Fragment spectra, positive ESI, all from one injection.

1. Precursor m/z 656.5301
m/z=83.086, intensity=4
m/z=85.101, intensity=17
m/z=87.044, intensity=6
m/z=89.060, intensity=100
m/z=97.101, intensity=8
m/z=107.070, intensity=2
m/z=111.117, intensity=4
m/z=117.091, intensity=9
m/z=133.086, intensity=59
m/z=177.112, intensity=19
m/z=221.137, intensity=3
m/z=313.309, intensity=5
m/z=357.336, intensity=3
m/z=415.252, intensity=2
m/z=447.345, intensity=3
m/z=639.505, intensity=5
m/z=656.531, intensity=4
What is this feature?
Tentatively CCCCCCCCCCCCCCCCOCCOCCOCCOCCOCCOCCOCCOCCOCCO or a related isomer (C34H70O10, [M+NH4]+). Class: Organooxygen compounds. (p = 0.67). It comes off at 6.9 min.
Peaks: 656.531 = C34H74NO10+ precursor | 639.505 = C34H71O10+ loss of NH3 | 313.309 = C20H41O2+ | 117.091 = C6H13O2+ | 111.117 = C8H15+ | 97.101 = C7H13+ | 87.044 = C4H7O2+ | 85.101 = C6H13+ | 83.086 = C6H11+
Ranked candidates for C34H70O10 [M+NH4]+: 67% CCCCCCCCCCCCCCCCOCCOCCOCCOCCOCCOCCOCCOCCOCCO | 33% none of these

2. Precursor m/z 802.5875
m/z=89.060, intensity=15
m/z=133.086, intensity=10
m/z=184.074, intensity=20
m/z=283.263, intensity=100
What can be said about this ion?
Tentatively CCCCCCCCCCCCCCCC(=O)OCCOCCOCCOCCOCCOCCOCCOCCOCCOCCOCCOCCO or a related isomer (C40H80O14, [M+NH4]+). (p = 0.69). It comes off at 6.5 min.
Peaks: 283.263 = C18H35O2+ | 184.074 = C9H12O4+• | 133.086 = C6H13O3+ | 89.060 = C4H9O2+
Ranked candidates for C40H80O14 [M+NH4]+: 69% CCCCCCCCCCCCCCCC(=O)OCCOCCOCCOCCOCCOCCOCCOCCOCCOCCOCCOCCO | 31% none of these

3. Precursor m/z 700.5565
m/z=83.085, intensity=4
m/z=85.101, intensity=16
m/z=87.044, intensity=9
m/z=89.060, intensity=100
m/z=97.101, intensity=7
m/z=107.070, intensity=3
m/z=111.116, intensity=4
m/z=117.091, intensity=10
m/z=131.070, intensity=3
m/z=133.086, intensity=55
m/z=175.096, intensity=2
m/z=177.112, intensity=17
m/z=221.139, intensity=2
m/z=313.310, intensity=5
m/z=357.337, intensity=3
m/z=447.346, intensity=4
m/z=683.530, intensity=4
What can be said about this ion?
Tentatively CCCCCCCCCCCCCCCCOCCOCCOCCOCCOCCOCCOCCOCCOCCOCCO or a related isomer (C36H74O11, [M+NH4]+). (p = 0.51). It comes off at 6.9 min.
Peaks: 683.530 = C36H75O11+ loss of NH3 | 313.310 = C20H41O2+ | 177.112 = C8H17O4+ | 133.086 = C6H13O3+ | 117.091 = C6H13O2+ | 97.101 = C7H13+ | 89.060 = C4H9O2+ | 87.044 = C4H7O2+ | 85.101 = C6H13+ | 83.085 = C6H11+
Ranked candidates for C36H74O11 [M+NH4]+: 51% CCCCCCCCCCCCCCCCOCCOCCOCCOCCOCCOCCOCCOCCOCCOCCO | 49% none of these

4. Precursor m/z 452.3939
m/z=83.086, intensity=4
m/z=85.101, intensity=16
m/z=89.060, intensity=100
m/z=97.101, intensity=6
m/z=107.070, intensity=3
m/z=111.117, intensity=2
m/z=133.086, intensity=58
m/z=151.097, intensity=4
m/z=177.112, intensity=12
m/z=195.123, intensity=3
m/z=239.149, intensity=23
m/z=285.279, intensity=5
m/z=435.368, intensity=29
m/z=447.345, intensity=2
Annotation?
Tentatively CCCCCCCCCCCCCCOCCOCCOCCOCCOCCO or a related isomer (C24H50O6, [M+NH4]+). (p = 0.55). It comes off at 6.4 min.
Peaks: 435.368 = C24H51O6+ loss of NH3 | 239.149 = C10H23O6+ | 97.101 = C7H13+ | 85.101 = C6H13+
Ranked candidates for C24H50O6 [M+NH4]+: 55% CCCCCCCCCCCCCCOCCOCCOCCOCCOCCO | 45% none of these

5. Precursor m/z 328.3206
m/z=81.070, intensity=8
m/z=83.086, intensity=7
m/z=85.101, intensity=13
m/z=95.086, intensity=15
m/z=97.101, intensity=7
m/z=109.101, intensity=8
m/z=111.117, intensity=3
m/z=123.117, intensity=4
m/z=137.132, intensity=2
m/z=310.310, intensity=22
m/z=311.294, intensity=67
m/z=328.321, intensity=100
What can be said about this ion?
[M+H]+ of C20H41NO2; probably NAE 18:0, CCCCCCCCCCCCCCCCCC(=O)NCCO or a near isomer. (p = 0.82). It comes off at 6.5 min.
Peaks: 328.321 = C20H42NO2+ precursor | 311.294 = C20H39O2+ loss of NH3 | 310.310 = C20H40NO+ loss of H2O | 123.117 = C9H15+ | 111.117 = C8H15+ | 109.101 = C8H13+ | 97.101 = C7H13+ | 95.086 = C7H11+ | 85.101 = C6H13+ | 83.086 = C6H11+ | 81.070 = C6H9+
Ranked candidates for C20H41NO2 [M+H]+: 82% NAE 18:0, CCCCCCCCCCCCCCCCCC(=O)NCCO | 18% none of these

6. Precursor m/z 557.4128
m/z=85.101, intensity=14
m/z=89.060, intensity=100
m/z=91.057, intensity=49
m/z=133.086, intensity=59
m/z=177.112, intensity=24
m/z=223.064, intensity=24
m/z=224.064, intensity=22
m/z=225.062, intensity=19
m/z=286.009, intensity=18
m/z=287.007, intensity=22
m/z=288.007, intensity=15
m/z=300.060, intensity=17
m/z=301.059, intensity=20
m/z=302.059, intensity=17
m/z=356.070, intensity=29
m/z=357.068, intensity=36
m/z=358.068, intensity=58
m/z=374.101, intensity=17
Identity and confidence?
By mass alone: 133.086 C6H13O3+, 89.060 C4H9O2+, 85.101 C6H13+. Often a marker: 133.086 (polyethylene glycol unit), 89.060 (polyethylene glycol unit); isomers are possible. It comes off at 6.7 min.

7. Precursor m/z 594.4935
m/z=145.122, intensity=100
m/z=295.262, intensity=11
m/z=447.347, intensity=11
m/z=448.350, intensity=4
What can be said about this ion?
Candidate ion formulas, none certain: C32H68NO8+ (73% of fragment height). The first would be C32H64O8 as [M+NH4]+. If C32H68NO8+: fragment formulas: 295.262 C19H35O2+, 145.122 C8H17O2+. It comes off at 6.5 min.

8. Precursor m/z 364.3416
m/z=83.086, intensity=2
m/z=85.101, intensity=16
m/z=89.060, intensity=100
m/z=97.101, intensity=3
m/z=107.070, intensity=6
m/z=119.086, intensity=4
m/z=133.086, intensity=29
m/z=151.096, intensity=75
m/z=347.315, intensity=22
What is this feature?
Tentatively 2-[2-(2-tetradecoxyethoxy)ethoxy]ethanol, CCCCCCCCCCCCCCOCCOCCOCCO or a related isomer (C20H42O4, [M+NH4]+). (p = 0.61). It comes off at 6.5 min.
Peaks: 347.315 = C20H43O4+ loss of NH3 | 151.096 = C6H15O4+ | 119.086 = C9H11+ | 107.070 = C4H11O3+ | 85.101 = C6H13+
Ranked candidates for C20H42O4 [M+NH4]+: 61% 2-[2-(2-tetradecoxyethoxy)ethoxy]ethanol, CCCCCCCCCCCCCCOCCOCCOCCO | 39% none of these

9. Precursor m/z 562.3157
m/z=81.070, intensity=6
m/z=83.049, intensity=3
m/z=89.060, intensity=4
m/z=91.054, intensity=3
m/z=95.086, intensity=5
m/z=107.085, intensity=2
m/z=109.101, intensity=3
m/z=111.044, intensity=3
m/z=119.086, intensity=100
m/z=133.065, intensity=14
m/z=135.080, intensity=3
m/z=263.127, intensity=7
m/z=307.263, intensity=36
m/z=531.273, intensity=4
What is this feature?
Candidate ion formulas, none certain: C34H44NO6+ (100% of fragment height). If C34H44NO6+: main product ions: 307.263 C20H35O2+, 263.127 C15H19O4+, 133.065 C9H9O+, 119.086 C9H11+, 95.086 C7H11+, 81.070 C6H9+. It comes off at 6.5 min.

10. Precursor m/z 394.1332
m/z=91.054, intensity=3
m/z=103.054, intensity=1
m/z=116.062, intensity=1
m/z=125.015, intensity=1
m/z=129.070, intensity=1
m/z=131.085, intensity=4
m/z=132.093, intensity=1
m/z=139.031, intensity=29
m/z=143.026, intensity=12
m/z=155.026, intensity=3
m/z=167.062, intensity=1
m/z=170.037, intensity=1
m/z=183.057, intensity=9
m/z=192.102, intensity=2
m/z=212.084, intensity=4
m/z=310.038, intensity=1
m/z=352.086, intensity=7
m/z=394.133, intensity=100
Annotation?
Candidate ion formulas, none certain: C21H26Cl2NO2+ (97% of fragment height). Neutral losses: C3H6 to 352.086. By mass alone: 131.085 C10H11+, 91.054 C7H7+. It comes off at 6.6 min.

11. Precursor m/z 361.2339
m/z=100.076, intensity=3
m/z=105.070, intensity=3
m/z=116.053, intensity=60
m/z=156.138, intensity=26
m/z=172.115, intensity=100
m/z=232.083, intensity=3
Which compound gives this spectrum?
Tentative composition C18H37N2OS2+. (p = 0.57). It comes off at 6.5 min.
Peaks: 172.115 = C9H18NS+ | 156.138 = C9H18NO+ | 116.053 = C5H10NS+
Ranked candidates for C18H36N2OS2 [M+H]+: 14% CCCCN(CCCC)C(=S)OC(=S)N(CCCC)CCCC (in silico) | 86% none of these

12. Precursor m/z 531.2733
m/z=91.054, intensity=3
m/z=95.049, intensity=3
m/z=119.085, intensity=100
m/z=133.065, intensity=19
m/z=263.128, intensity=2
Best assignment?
Tentative composition C31H40NaO6+. Another ion of the same compound would help confirm this. (p = 0.61). It comes off at 6.7 min.
Peaks: 133.065 = C9H9O+ | 119.085 = C9H11+

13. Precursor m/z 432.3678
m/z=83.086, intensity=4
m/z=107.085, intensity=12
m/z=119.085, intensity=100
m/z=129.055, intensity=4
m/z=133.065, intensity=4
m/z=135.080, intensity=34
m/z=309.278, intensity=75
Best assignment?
Likely formula C24H46O5 ([M+NH4]+, ion C24H50NO5+). (p = 0.90). It comes off at 6.8 min.
Peaks: 135.080 = C9H11O+ | 129.055 = C6H9O3+ | 119.085 = C9H11+ | 107.085 = C8H11+ | 83.086 = C6H11+
Ranked candidates for C24H46O5 [M+NH4]+: 50% 2-[2-(2-hydroxyethoxy)ethoxy]ethyl (Z)-octadec-9-enoate, CCCCCCCCC=CCCCCCCCC(=O)OCCOCCOCCO | 50% none of these

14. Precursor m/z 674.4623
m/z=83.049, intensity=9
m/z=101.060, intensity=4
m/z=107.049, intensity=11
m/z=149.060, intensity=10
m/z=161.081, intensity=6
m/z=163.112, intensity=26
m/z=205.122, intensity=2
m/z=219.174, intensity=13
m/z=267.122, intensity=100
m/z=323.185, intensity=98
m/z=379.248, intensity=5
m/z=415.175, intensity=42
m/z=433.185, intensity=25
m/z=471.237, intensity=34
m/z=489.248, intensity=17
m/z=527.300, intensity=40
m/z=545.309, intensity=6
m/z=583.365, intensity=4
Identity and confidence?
Likely CC(C)(C)c1cc(CCC(=O)OCC(CO)(CO)COC(=O)CCc2cc(C(C)(C)C)c(O)c(C(C)(C)C)c2)cc(C(C)(C)C)c1O (C39H60O8, [M+NH4]+). (p = 0.77). It comes off at 6.4 min.
Peaks: 545.309 = C31H45O8+ | 489.248 = C27H37O8+ | 433.185 = C23H29O8+ | 379.248 = C22H35O5+ | 323.185 = C18H27O5+ | 267.122 = C14H19O5+ | 219.174 = C15H23O+ from *Cc1cc(C(C)(C)C)c(O)c(C(C)(C)C)c1 | 163.112 = C11H15O+ | 161.081 = C7H13O4+ | 149.060 = C9H9O2+ | 107.049 = C7H7O+ hydroxybenzyl | 83.049 = C5H7O+
Ranked candidates for C39H60O8 [M+NH4]+: 77% CC(C)(C)c1cc(CCC(=O)OCC(CO)(CO)COC(=O)CCc2cc(C(C)(C)C)c(O)c(C(C)(C)C)c2)cc(C(C)(C)C)c1O | 23% none of these

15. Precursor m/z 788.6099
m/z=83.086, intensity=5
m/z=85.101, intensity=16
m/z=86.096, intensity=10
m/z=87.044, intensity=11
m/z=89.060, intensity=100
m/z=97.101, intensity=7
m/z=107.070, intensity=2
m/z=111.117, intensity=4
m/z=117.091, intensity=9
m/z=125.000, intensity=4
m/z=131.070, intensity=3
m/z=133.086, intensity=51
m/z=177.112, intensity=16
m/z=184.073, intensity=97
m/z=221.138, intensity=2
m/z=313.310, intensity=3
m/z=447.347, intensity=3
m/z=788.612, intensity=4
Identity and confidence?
By mass alone: 133.086 C6H13O3+, 117.091 C6H13O2+, 97.101 C7H13+, 89.060 C4H9O2+, 87.044 C4H7O2+, 86.096 C5H12N+, 85.101 C6H13+. Often a marker: 133.086 (polyethylene glycol unit), 89.060 (polyethylene glycol unit); isomers are possible. It comes off at 6.8 min.

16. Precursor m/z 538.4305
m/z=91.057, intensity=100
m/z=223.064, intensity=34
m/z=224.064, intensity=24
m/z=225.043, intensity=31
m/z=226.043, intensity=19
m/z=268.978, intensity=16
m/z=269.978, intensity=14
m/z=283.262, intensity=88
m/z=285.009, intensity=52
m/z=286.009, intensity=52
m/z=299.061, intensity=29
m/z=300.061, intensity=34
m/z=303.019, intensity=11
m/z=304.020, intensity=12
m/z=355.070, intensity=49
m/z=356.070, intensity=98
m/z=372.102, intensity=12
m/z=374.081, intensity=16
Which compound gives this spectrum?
Tentative composition C28H60NO8+. The call may need more than this one scan. Much of the strong signal is not assigned to this ion. It comes off at 6.7 min.

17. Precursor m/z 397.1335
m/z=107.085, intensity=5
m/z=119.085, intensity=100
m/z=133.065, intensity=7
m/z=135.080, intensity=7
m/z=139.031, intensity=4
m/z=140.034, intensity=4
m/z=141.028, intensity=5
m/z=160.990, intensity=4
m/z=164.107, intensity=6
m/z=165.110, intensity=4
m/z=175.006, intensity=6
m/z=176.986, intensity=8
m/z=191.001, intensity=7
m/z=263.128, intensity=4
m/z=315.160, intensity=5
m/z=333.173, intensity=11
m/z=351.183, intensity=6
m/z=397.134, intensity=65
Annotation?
By mass alone: 164.107 C10H14NO+, 135.080 C9H11O+, 119.085 C9H11+, 107.085 C8H11+. It comes off at 6.7 min.

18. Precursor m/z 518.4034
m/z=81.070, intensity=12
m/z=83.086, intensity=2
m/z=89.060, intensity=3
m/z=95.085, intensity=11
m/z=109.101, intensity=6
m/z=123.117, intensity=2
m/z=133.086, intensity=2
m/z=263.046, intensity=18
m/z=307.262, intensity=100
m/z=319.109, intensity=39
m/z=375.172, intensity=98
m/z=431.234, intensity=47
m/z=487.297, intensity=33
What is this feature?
Composition C26H57NNaO7+; not identified further. Another ion of the same compound would help confirm this. Much of the strong signal is not assigned to this ion. It comes off at 6.4 min.

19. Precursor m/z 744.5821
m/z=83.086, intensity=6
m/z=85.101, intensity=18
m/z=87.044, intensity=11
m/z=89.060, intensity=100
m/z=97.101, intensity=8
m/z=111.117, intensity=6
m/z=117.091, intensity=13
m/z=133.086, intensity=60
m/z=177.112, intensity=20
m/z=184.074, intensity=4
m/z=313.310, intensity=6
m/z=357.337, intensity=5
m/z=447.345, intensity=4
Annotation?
Tentatively CCCCCCCCCCCCCCCCOCCOCCOCCOCCOCCOCCOCCOCCOCCOCCOCCO or a related isomer (C38H78O12, [M+NH4]+). (p = 0.63). It comes off at 6.9 min.
Peaks: 357.337 = C22H45O3+ | 313.310 = C20H41O2+ | 177.112 = C8H17O4+ | 133.086 = C6H13O3+ | 117.091 = C6H13O2+ | 111.117 = C8H15+ | 97.101 = C7H13+ | 89.060 = C4H9O2+ | 87.044 = C4H7O2+ | 85.101 = C6H13+ | 83.086 = C6H11+
Ranked candidates for C38H78O12 [M+NH4]+: 63% CCCCCCCCCCCCCCCCOCCOCCOCCOCCOCCOCCOCCOCCOCCOCCOCCO | 37% none of these

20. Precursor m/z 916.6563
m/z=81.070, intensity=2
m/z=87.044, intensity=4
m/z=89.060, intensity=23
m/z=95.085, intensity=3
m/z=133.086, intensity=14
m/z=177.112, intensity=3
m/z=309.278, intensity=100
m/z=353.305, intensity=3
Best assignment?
[M+NH4]+ of C46H90O16; probably CCCCCCCCC=CCCCCCCCC(=O)OCCOCCOCCOCCOCCOCCOCCOCCOCCOCCOCCOCCOCCOCCO or a near isomer. (p = 0.75). It comes off at 6.6 min.
Peaks: 309.278 = C20H37O2+ | 133.086 = C6H13O3+ | 89.060 = C4H9O2+ | 87.044 = C4H7O2+
Ranked candidates for C46H90O16 [M+NH4]+: 75% CCCCCCCCC=CCCCCCCCC(=O)OCCOCCOCCOCCOCCOCCOCCOCCOCCOCCOCCOCCOCCOCCO | 25% none of these

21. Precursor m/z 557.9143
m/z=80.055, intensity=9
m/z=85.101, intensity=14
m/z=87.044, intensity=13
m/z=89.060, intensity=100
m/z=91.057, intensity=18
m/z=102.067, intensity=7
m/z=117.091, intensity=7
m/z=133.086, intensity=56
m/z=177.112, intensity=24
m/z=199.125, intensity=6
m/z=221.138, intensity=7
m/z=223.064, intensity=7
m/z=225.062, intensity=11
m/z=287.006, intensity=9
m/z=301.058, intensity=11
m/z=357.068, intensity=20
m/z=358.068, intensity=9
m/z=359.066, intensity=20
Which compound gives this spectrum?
By mass alone: 133.086 C6H13O3+, 117.091 C6H13O2+, 89.060 C4H9O2+, 87.044 C4H7O2+, 85.101 C6H13+. Often a marker: 133.086 (polyethylene glycol unit), 89.060 (polyethylene glycol unit); isomers are possible. It comes off at 6.7 min.

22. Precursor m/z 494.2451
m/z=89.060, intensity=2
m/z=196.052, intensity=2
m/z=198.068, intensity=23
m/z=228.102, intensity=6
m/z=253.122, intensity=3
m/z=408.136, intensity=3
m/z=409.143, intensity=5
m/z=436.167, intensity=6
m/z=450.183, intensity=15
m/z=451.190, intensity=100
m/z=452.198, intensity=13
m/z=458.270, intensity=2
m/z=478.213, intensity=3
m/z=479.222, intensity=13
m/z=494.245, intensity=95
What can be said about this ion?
Candidate ion formulas, none certain: C30H37ClNO3+ (97% of fragment height). Neutral losses: C3H6 to 452.198. It comes off at 6.7 min.

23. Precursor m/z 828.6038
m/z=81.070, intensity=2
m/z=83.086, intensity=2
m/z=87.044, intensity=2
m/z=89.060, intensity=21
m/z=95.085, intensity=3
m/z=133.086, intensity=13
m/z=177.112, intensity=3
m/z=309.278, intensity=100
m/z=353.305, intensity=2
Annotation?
Tentatively CCCCCCCCC=CCCCCCCCC(=O)OCCOCCOCCOCCOCCOCCOCCOCCOCCOCCOCCOCCO or a related isomer (C42H82O14, [M+NH4]+). (p = 0.68). It comes off at 6.6 min.
Peaks: 309.278 = C20H37O2+ | 133.086 = C6H13O3+ | 89.060 = C4H9O2+
Ranked candidates for C42H82O14 [M+NH4]+: 68% CCCCCCCCC=CCCCCCCCC(=O)OCCOCCOCCOCCOCCOCCOCCOCCOCCOCCOCCOCCO | 32% none of these

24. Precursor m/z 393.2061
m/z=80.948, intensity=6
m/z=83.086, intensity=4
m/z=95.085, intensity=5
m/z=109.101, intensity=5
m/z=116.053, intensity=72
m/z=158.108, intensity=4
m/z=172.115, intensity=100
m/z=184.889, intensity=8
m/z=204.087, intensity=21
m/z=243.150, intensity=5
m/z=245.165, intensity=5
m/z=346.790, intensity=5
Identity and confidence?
Likely formula C18H36N2OS3 ([M+H]+, ion C18H37N2OS3+). (p = 0.74). It comes off at 6.9 min.
Peaks: 204.087 = C9H18NS2+ | 172.115 = C9H18NS+ | 116.053 = C5H10NS+ | 109.101 = C8H13+ | 95.085 = C7H11+
Ranked candidates for C18H36N2OS3 [M+H]+: 10% CCCCN(CCCC)C(=O)SSC(=S)N(CCCC)CCCC (in silico) | 5% CCCCN(CCCC)C(=S)S(=O)C(=S)N(CCCC)CCCC (in silico) | 85% none of these

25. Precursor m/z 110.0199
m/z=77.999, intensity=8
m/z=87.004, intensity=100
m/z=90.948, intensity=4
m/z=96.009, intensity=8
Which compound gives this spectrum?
Reads as magnesium adduct ion (MgC2H4N3O+). A better scan would help confirm this. (p = 0.90). It comes off at 6.4 min.

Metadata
Sample origin: Homo sapiens
MS platform: Q Exactive
Study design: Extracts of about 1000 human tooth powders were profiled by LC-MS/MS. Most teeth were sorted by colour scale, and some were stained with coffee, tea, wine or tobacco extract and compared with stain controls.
Extract: methanol-water (1:1)
Clinical group: no disease reported
Material: tooth powder
Method: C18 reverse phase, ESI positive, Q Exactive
Study: phase2 1000 teeth
